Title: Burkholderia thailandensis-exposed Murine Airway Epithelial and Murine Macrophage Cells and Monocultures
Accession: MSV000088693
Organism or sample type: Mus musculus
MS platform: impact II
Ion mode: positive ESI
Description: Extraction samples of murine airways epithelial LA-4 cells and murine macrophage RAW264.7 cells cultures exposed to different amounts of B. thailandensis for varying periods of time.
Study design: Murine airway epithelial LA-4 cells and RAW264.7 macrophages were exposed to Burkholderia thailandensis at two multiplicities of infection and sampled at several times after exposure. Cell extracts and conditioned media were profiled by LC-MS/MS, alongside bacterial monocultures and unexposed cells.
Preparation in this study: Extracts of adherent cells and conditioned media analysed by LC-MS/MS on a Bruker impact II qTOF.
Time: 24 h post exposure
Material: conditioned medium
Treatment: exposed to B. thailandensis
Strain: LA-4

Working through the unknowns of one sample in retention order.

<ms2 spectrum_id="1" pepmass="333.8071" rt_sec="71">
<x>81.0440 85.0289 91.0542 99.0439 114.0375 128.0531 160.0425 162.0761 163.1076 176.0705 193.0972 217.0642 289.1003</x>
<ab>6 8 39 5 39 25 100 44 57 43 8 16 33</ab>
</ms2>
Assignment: Low-mass fragments fit 99.0439 C5H7O2+, 91.0542 C7H7+, 85.0289 C4H5O2+.

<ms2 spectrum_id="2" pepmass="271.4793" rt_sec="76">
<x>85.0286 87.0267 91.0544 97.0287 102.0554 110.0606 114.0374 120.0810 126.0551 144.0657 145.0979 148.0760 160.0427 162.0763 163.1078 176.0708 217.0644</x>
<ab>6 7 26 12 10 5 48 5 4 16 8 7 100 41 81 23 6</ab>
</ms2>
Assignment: Unassigned.

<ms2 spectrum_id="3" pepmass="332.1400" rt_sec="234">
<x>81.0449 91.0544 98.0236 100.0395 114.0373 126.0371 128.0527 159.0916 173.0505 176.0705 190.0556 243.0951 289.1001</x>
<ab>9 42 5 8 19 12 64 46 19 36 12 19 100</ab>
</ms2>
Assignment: Low-mass fragments fit 159.0916 C10H11N2+, 100.0395 C4H6NO2+, 98.0236 C4H4NO2+, 91.0544 C7H7+, 81.0449 C4H5N2+.
